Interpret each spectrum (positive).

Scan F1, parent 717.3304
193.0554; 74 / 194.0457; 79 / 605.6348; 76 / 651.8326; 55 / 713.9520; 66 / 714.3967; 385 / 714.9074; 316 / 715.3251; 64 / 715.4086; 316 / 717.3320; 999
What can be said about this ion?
Best ion formula, uncertain: C32H54NaO16+. This ion alone may not settle the call. Much of the strong signal is not assigned to this ion. Eluted at 231 s.

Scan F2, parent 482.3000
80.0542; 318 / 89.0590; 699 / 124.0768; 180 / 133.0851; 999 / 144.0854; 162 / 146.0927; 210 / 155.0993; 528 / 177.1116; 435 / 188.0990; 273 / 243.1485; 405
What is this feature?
Low-mass fragments fit 89.0590 C4H9O2+. Possible markers: 89.0590 (polyethylene glycol unit). Eluted at 233 s.

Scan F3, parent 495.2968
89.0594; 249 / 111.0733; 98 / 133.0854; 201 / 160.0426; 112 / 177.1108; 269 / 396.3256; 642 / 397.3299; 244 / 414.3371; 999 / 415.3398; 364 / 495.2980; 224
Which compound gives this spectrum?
Best ion formula, uncertain: C28H39N4O4+. This spectrum alone may not be enough to confirm it. Much of the strong signal is not assigned to this ion. Eluted at 233 s.

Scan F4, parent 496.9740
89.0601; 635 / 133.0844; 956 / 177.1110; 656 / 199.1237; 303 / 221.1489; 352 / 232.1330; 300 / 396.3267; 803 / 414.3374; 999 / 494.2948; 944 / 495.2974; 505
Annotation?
Low-mass fragments fit 89.0601 C4H9O2+. Possible markers: 89.0601 (polyethylene glycol unit). Eluted at 234 s.

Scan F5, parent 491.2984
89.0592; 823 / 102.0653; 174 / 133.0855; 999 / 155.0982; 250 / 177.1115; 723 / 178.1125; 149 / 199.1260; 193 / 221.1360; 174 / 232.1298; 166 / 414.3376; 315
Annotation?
Best ion formula, uncertain: C28H43O7+. A better scan would help confirm this. Confidence 0.74. Eluted at 234 s.

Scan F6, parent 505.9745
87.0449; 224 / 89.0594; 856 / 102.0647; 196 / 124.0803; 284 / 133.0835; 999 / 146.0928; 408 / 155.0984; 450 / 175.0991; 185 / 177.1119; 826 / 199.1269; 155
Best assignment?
Low-mass fragments fit 89.0594 C4H9O2+, 87.0449 C4H7O2+. Possible markers: 89.0594 (polyethylene glycol unit). Eluted at 236 s.

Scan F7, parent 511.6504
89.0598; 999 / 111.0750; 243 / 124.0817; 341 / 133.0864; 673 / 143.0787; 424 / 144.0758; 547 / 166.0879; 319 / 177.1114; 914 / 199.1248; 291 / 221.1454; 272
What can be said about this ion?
Low-mass fragments fit 144.0758 C5H10N3O2+, 133.0864 C6H13O3+, 89.0598 C4H9O2+. Possible markers: 133.0864 (polyethylene glycol unit), 89.0598 (polyethylene glycol unit). Eluted at 236 s.

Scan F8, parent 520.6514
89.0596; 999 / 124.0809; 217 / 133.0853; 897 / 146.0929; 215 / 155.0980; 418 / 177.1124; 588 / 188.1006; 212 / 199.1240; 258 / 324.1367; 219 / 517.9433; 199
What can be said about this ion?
Low-mass fragments fit 89.0596 C4H9O2+. Possible markers: 89.0596 (polyethylene glycol unit). Eluted at 237 s.

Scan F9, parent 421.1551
128.0492; 93 = C9H6N+ / 143.0809; 999 / 144.0875; 105 / 147.0909; 77 = C9H11N2+ / 174.0568; 87 / 191.0821; 75 / 235.0487; 75 = C9H8ClN6+ (loss of C13H14O) / 261.1046; 133 = C16H18ClO+ (loss of C6H4N6) / 304.1070; 78 / 418.9750; 74
Identity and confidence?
Best ion formula, uncertain: C22H22ClN6O+. A better scan would help confirm this. Confidence 0.54. Eluted at 237 s.
Ranked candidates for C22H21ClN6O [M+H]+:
  Losartan Carboxaldehyde, CCCCc1nc(Cl)c(C=O)n1Cc1ccc(-c2ccccc2-c2nn[nH]n2)cc1 26%
  something else 74%

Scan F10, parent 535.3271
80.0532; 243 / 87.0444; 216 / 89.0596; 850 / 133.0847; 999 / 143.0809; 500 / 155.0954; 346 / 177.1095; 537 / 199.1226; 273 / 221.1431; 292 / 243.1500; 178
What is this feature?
Best ion formula, uncertain: C30H47O8+. A better scan would help confirm this. Much of the strong signal is not assigned to this ion. Eluted at 238 s.

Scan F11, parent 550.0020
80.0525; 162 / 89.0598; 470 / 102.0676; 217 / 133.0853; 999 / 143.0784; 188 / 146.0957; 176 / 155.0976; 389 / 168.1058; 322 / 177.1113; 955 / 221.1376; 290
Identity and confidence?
Low-mass fragments fit 146.0957 C10H12N+, 89.0598 C4H9O2+. Possible markers: 89.0598 (polyethylene glycol unit). Eluted at 239 s.

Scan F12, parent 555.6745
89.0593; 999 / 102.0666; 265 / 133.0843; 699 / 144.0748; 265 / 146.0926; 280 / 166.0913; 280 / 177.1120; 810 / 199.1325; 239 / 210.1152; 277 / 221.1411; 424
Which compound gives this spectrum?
Low-mass fragments fit 89.0593 C4H9O2+. Possible markers: 89.0593 (polyethylene glycol unit). Eluted at 240 s.

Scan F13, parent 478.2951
89.0573; 132 / 151.0445; 81 / 201.0973; 92 / 325.1403; 103 / 380.3311; 920 = C27H42N+ (loss of H2O4S) / 381.3343; 442 / 382.3442; 96 = C27H44N+ (loss of O4S) / 398.3429; 416 = C27H44NO+ (loss of SO3) / 399.3462; 119 / 478.2962; 999 = C27H44NO4S+ (precursor)
What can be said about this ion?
Best ion formula, uncertain: C27H44NO4S+. A better scan would help confirm this. Confidence 0.71. Eluted at 244 s.

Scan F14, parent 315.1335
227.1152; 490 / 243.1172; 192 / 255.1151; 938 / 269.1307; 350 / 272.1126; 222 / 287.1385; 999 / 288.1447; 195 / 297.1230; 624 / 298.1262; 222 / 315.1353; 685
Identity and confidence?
C17H19N2O4+; most likely C17H18N2O4 as [M+H]+. No structure assigned. Eluted at 245 s.

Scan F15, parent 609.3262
124.0740; 122 = C5H8N4+• / 155.1024; 126 / 177.1105; 126 / 180.1022; 999 = C10H14NO2+ / 181.1022; 217 / 302.1538; 126 = C21H20NO+ / 303.1669; 774 / 429.2265; 116 / 483.6978; 111 / 609.3328; 192 = C33H45N4O7+ (precursor)
Identity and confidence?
C33H45N4O7+; most likely C33H44N4O7 as [M+H]+. No structure assigned. A better scan would help confirm this. Confidence 0.73. Eluted at 246 s.

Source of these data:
Organism or sample type: Homo sapiens
Mass spectrometer: maXis
Study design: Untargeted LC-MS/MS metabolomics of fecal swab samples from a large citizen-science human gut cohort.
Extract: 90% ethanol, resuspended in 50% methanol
Material: feces
Title: AmericanGut3K dataset
Accession: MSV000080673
